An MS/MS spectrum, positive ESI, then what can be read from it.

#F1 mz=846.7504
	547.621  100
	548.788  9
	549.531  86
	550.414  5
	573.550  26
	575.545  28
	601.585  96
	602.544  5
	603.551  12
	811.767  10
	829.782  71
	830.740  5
Tentative composition C53H100NO6+. This scan alone may not settle the call. tR 27.1 min.

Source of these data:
Sample origin: Homo sapiens
Mass spectrometer: LTQ Velos ETD
Study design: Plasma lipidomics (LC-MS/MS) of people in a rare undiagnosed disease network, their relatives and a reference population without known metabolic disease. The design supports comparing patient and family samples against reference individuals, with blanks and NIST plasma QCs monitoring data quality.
Material: blood plasma
Method: LC-MS/MS lipidomics positive mode
Clinical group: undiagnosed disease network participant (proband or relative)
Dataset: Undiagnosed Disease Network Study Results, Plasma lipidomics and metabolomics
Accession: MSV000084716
